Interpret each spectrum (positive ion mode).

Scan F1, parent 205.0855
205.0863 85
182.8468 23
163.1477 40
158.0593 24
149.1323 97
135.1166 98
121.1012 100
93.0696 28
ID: Composition C12H13O3+; not identified further. This scan alone may not settle the call. Elutes at 13.8 min.

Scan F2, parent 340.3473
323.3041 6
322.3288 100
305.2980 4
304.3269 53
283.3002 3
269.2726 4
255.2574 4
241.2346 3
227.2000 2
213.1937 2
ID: Tentative composition C22H44NO+. What was isolated is the M+2 isotope of that ion. Elutes at 13.8 min.

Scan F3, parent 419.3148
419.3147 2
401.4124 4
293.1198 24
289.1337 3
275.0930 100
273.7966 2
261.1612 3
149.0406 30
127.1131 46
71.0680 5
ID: Composition C26H43O4+; not identified further. This scan alone may not settle the call. Much of the strong signal is not assigned to this ion. Elutes at 14.0 min.

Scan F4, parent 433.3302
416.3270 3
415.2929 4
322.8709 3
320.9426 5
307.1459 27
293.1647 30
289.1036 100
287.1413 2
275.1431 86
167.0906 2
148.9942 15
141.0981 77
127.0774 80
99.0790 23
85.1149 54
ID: Tentative composition C27H45O4+. This scan alone may not settle the call. Much of the strong signal is not assigned to this ion. Elutes at 14.3 min.

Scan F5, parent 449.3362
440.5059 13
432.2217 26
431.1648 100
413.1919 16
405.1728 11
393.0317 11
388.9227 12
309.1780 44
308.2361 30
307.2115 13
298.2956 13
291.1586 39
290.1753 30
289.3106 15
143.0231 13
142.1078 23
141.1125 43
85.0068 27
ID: Tentative composition C26H45N2O4+. This scan alone may not settle the call. Elutes at 14.4 min.

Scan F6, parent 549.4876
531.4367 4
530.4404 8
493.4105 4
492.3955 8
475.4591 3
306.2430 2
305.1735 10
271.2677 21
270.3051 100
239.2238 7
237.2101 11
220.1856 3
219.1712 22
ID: Composition C35H65O4+; not identified further. This scan alone may not settle the call. Elutes at 14.5 min.

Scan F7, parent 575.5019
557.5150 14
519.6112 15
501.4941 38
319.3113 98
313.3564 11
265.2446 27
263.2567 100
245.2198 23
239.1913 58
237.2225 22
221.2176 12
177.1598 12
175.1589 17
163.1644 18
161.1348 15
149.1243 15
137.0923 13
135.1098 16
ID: Tentative composition C37H67O4+. Much of the strong signal is not assigned to this ion. Elutes at 14.7 min.

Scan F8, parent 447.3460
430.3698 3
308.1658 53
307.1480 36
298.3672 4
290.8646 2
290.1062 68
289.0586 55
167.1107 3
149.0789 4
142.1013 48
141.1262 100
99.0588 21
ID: Tentative composition C28H47O4+. This scan alone may not settle the call. Much of the strong signal is not assigned to this ion. Elutes at 14.9 min.

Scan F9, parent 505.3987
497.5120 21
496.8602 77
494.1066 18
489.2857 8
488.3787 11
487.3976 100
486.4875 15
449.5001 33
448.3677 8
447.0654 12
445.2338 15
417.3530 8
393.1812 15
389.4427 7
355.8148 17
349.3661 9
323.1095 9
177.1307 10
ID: Tentative composition C30H53N2O4+. This scan alone may not settle the call. Much of the strong signal is not assigned to this ion. Elutes at 15.0 min.

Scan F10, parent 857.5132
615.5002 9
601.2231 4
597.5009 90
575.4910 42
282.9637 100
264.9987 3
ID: Likely the lipid PI 34:2 (C43H79O13P, [M+Na]+). This scan alone may not settle the call. Estimated probability 0.70. Elutes at 15.0 min.

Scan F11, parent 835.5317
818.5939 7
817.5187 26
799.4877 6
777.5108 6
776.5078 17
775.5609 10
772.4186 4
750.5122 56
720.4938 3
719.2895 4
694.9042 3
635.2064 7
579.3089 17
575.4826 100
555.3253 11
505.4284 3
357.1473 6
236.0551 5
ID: C43H80O13P+; most likely C43H79O13P as [M+H]+. No structure assigned. This scan alone may not settle the call. Estimated probability 0.71. Elutes at 15.0 min.
Fragment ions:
- 817.5187 C43H78O12P+ (H2O lost)
- 575.4826 C40H63O2+
- 357.1473 C24H21O3+

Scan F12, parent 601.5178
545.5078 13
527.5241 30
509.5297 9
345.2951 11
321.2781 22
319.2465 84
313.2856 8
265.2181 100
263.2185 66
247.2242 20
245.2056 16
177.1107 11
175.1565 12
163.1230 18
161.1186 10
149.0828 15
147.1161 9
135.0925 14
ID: Tentative composition C39H69O4+. Much of the strong signal is not assigned to this ion. Elutes at 15.2 min.

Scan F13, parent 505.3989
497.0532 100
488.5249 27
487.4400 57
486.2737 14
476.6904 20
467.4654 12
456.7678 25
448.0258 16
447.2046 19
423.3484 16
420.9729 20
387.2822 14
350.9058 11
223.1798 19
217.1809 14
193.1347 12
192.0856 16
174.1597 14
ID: Likely siloxane background ion. This scan alone may not settle the call. Estimated probability 0.93. Elutes at 15.4 min.

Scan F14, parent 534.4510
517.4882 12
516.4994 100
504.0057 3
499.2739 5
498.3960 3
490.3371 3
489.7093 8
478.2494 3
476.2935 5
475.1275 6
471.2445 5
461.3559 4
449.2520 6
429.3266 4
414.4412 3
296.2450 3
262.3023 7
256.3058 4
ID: Tentative composition C33H60NO4+. This scan alone may not settle the call. Much of the strong signal is not assigned to this ion. Elutes at 15.5 min.

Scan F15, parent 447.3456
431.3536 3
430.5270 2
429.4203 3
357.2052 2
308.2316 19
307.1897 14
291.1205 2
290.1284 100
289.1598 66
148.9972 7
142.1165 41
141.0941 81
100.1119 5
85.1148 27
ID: Tentative composition C28H47O4+. Much of the strong signal is not assigned to this ion. Elutes at 15.8 min.

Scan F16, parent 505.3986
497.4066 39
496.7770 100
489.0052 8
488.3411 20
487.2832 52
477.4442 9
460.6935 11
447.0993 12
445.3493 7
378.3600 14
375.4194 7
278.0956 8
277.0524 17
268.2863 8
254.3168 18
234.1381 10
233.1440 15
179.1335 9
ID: Likely siloxane background ion. This scan alone may not settle the call. Estimated probability 0.93. Elutes at 15.8 min.

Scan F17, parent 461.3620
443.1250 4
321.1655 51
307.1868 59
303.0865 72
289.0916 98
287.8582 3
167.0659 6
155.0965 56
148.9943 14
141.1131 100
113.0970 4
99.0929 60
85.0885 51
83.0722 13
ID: Composition C29H49O4+; not identified further. This scan alone may not settle the call. Much of the strong signal is not assigned to this ion. Elutes at 15.9 min.

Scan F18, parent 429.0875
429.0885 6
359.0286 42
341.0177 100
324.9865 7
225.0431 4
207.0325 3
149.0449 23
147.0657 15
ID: Likely siloxane background ion. Estimated probability 0.95. Elutes at 16.2 min.

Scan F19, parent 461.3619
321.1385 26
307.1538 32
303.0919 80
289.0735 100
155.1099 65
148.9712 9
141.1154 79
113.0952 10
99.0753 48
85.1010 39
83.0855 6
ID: Composition C29H49O4+; not identified further. This scan alone may not settle the call. Much of the strong signal is not assigned to this ion. Elutes at 16.4 min.

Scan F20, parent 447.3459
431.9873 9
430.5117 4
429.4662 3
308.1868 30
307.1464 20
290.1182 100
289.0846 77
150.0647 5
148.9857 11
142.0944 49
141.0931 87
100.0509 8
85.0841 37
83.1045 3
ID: Tentative composition C28H47O4+. This scan alone may not settle the call. Much of the strong signal is not assigned to this ion. Elutes at 16.4 min.

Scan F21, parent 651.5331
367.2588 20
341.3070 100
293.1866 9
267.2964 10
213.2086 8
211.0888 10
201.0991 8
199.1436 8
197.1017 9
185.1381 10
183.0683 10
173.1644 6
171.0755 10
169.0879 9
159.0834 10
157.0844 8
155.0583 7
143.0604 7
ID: Composition C43H71O4+; not identified further. This scan alone may not settle the call. Elutes at 16.5 min.

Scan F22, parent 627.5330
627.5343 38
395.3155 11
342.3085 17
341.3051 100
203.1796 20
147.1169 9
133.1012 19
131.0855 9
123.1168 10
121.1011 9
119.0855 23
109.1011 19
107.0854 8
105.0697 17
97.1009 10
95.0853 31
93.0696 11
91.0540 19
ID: Tentative composition C41H71O4+. Elutes at 16.6 min.
Fragment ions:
- 627.5343 C41H71O4+ precursor
- 395.3155 C24H43O4+
- 341.3051 C21H41O3+
- 203.1796 C15H23+
- 147.1169 C11H15+
- 133.1012 C10H13+
- 131.0855 C10H11+
- 123.1168 C9H15+
- 121.1011 C9H13+
- 119.0855 C9H11+
- 109.1011 C8H13+
- 107.0854 C8H11+
- 105.0697 C8H9+
- 97.1009 C7H13+
- 95.0853 C7H11+
- 93.0696 C7H9+
- 91.0540 C7H7+

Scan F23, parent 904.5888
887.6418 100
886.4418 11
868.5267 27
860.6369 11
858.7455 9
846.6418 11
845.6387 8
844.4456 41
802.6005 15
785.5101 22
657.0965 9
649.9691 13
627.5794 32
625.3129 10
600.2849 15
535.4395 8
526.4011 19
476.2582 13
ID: Tentative composition C47H87NO13P+. This scan alone may not settle the call. Much of the strong signal is not assigned to this ion. Elutes at 16.7 min.

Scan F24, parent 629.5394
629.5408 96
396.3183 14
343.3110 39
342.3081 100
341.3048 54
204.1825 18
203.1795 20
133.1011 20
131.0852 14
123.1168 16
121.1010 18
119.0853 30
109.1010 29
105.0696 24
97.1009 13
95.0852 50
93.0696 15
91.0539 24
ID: Tentative composition C41H71O4+. What was isolated is the M+2 isotope of that ion. Estimated probability 0.84. Elutes at 16.9 min.

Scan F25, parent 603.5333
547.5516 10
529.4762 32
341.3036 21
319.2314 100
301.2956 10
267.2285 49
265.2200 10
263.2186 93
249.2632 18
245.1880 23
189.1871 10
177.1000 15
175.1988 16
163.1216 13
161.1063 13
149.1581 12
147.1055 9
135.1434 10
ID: Tentative composition C39H71O4+. Much of the strong signal is not assigned to this ion. Elutes at 17.2 min.

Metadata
Organism: Homo sapiens
Run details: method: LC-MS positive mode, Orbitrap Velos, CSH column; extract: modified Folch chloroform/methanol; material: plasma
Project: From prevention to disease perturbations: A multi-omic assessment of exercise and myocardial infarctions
